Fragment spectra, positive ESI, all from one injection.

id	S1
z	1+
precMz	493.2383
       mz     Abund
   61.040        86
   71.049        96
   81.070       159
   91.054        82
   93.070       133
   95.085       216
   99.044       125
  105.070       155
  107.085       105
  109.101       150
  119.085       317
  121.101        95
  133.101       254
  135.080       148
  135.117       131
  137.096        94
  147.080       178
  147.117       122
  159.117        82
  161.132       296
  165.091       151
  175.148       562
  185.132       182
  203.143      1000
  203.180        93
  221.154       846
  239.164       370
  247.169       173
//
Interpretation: Tentative formulas, best first: C21H37N2O11+ (100% of fragment height). Under C21H37N2O11+: main product ions: 247.169 C16H23O2+, 239.164 C14H23O3+, 221.154 C14H21O2+, 203.180 C15H23+, 203.143 C14H19O+, 185.132 C14H17+, 175.148 C13H19+, 165.091 C10H13O2+, 161.132 C12H17+, 159.117 C12H15+, 147.117 C11H15+, 147.080 C10H11O+, 137.096 C9H13O+, 135.117 C10H15+, 135.080 C9H11O+, 133.101 C10H13+, 121.101 C9H13+, 119.085 C9H11+, 109.101 C8H13+, 107.085 C8H11+, 105.070 C8H9+, 99.044 C5H7O2+, 95.085 C7H11+, 93.070 C7H9+, 91.054 C7H7+, 81.070 C6H9+, 71.049 C4H7O+. It comes off at 3.6 min.

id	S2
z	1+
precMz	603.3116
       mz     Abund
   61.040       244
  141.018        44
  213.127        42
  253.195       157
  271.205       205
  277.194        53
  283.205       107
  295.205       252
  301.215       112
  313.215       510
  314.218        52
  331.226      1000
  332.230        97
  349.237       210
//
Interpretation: Tentative formulas, best first: C28H47N2O12+ (100% of fragment height). It comes off at 3.6 min.

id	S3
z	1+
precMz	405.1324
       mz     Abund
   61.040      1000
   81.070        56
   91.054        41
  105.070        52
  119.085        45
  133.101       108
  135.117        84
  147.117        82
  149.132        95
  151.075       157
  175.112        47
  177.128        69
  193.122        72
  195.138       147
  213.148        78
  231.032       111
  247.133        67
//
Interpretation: Tentative formulas, best first: C16H25N2O8S+ (100% of fragment height). The first would be C16H24N2O8S as [M+H]+. Under C16H25N2O8S+: main product ions: 247.133 C15H19O3+, 231.032 C9H11O5S+, 213.148 C12H21O3+, 195.138 C12H19O2+, 193.122 C12H17O2+, 177.128 C12H17O+, 175.112 C12H15O+, 151.075 C9H11O2+, 149.132 C11H17+, 147.117 C11H15+, 135.117 C10H15+, 133.101 C10H13+, 119.085 C9H11+, 105.070 C8H9+, 91.054 C7H7+, 81.070 C6H9+. It comes off at 3.6 min.

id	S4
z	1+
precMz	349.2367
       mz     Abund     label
   61.040       603
   81.070       393   C6H9+
   95.085       213  C7H11+
  105.070       193   C8H9+
  107.086       179  C8H11+
  111.044       258 C6H7O2+
  121.101       301  C9H13+
  133.101       110 C10H13+
  135.117       174 C10H15+
  145.101       188 C11H13+
  161.132       107 C12H17+ (loss of C9H16O4)
  163.111       206 C11H15O+ (loss of C10H18O3)
  167.107       172 C10H15O2+ (loss of C11H18O2)
  171.117       163 C13H15+ (loss of C8H18O4)
  175.111       105 C12H15O+ (loss of C9H18O3)
  217.122       256 C14H17O2+ (loss of C7H16O2)
  227.128       214 C12H19O4+ (loss of C9H14)
  235.132       208 C14H19O3+ (loss of C7H14O)
  253.144       486 C14H21O4+ (loss of C7H12)
  253.195       320 C19H25+ (loss of C2H8O4)
  271.206       433 C19H27O+ (loss of C2H6O3)
  273.133       990
  289.164       326
  295.204       256 C21H27O+ (loss of 3 H2O)
  301.215       191 C20H29O2+ (loss of CH4O2)
  313.216       223 C21H29O2+ (loss of 2 H2O)
  331.226      1000 C21H31O3+ (loss of H2O)
  349.240       203 C21H33O4+ precursor
//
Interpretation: Ion C21H33O4+, likely [M+H]+ of C21H32O4; structure open. Confidence 0.77. It comes off at 3.6 min.
Possible structures for C21H32O4 [M+H]+ (probability): Alfadolone, CC12CC(=O)C3C(CCC4CC(O)CCC43C)C1CCC2C(=O)CO 0.14; CC(=O)C1(O)CCC2C3CCC4CC(O)CCC4(C)C3C(=O)CC21C 0.10; something else 0.76

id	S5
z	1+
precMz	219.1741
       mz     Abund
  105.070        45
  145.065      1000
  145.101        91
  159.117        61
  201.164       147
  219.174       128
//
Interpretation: Composition C15H23O+; not identified further. Much of the strong signal is not assigned to this ion. It comes off at 3.6 min.

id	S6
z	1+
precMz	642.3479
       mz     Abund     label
   76.039       252 C2H6NO2+
   81.070        60   C6H9+
   95.086        44  C7H11+
  107.085        54  C8H11+
  131.086        41 C10H11+
  135.117        50 C10H15+
  145.101        47 C11H13+
  147.117        61 C11H15+
  158.081       117 C7H12NO3+
  159.117        98 C12H15+
  161.133        70 C12H17+
  199.148        89 C15H19+
  209.132       217 C16H17+
  211.148        54 C16H19+
  213.164        91 C16H21+
  223.147        55 C17H19+
  225.164        50 C17H21+
  227.144       155 C16H19O+
  227.180        42 C17H23+
  319.241       349 C24H31+
  333.063       394 C19H11NO5+•
  337.252       512 C24H33O+
  338.256        49
  355.262        52 C24H35O2+
  412.284      1000 C26H38NO3+
  413.288       117
  430.295       256 C26H40NO4+
  448.306        56 C26H42NO5+ (loss of C6H10O7)
//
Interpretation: Tentatively CC(CCC(=O)NCC(=O)O)C1CCC2C3C(O)CC4CC(OC5OC(C(=O)O)C(O)C(O)C5O)CCC4(C)C3CC(O)C12C or a related isomer (C32H51NO12, [M+H]+). Confidence 0.52. It comes off at 3.6 min.
Possible structures for C32H51NO12 [M+H]+ (probability): CC(CCC(=O)NCC(=O)O)C1CCC2C3C(O)CC4CC(OC5OC(C(=O)O)C(O)C(O)C5O)CCC4(C)C3CC(O)C12C 0.19; CC(CCC(=O)NCC(=O)O)C1CCC2C3CCC4CC(OC5OC(C(=O)O)C(O)C(O)C5O)CC(O)C4(C)C3CC(O)C12C 0.04; CC(CCC(=O)NCC(=O)O)C1CCC2C3C(O)CC4CC(O)CCC4(C)C3CC(OC3OC(C(=O)O)C(O)C(O)C3O)C12C (in silico) 0.03; something else 0.74

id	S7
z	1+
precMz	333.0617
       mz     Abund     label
   61.040       140
   67.054        49   C5H7+
   81.070       207   C6H9+
   85.028       117 C4H5O2+
   93.070       110   C7H9+
   95.086       141  C7H11+
  107.085       131  C8H11+
  109.101       100  C8H13+
  119.086       124  C9H11+
  121.101       161  C9H13+
  122.027       113 C3H8NO2S+
  123.116       145
  133.101        92 C10H13+ (loss of C2HN4NaO4S)
  135.117        59
  137.096        98 C9H13O+ (loss of C3HN4NaO3S)
  149.060       188 C9H9O2+ (loss of C3H5N4NaO2S)
  149.096        91 C10H13O+ (loss of C2HN4NaO3S)
  151.075        54 C9H11O2+ (loss of C3H3N4NaO2S)
  163.112       111
  167.106        59
  201.112        51 C9H14N4Na+ (loss of C3O4S)
  213.112       104 C10H14N4Na+ (loss of C2O4S)
  227.127       118
  255.113       177
  273.134       234
  275.125       233
  301.116        56
  333.063      1000 C12H14N4NaO4S+ precursor
//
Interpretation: Composition C12H14N4NaO4S+; not identified further. This ion alone may not settle the call. Confidence 0.95. It comes off at 3.6 min.

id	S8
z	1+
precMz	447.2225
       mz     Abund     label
   61.040        77
   93.070        88   C7H9+
  107.085       194  C8H11+
  109.101       118  C8H13+
  111.080       129 C7H11O+
  119.086        93  C9H11+
  121.101        66  C9H13+
  125.096       118 C8H13O+
  133.101        87 C10H13+
  135.117       115 C10H15+
  137.060      1000 C8H9O2+
  138.063       145
  141.018        67 C6H5O4+
  145.101        73 C11H13+
  147.117       292 C11H15+
  153.127       107 C10H17O+
  159.117        80 C12H15+
  161.059        78 C10H9O2+
  175.112        69 C12H15O+
  189.163        95 C14H21+
  193.122        63 C12H17O2+
  217.159       140 C15H21O+
  235.133       242 C14H19O3+
  235.169       191 C15H23O2+
  236.136        98
  253.143       226 C14H21O4+ (loss of C7H14O6)
  253.178       121
  254.147        73
//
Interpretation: Ion C21H35O10+, likely [M+H]+ of C21H34O10; structure open. Confidence 0.79. It comes off at 3.6 min.

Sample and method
Species: Homo sapiens
Mass spectrometer: Q Exactive
Material: urine
Method: C18 RP-UHPLC, positive mode, Q Exactive
Study: IIN - Seed Urine Data
Repository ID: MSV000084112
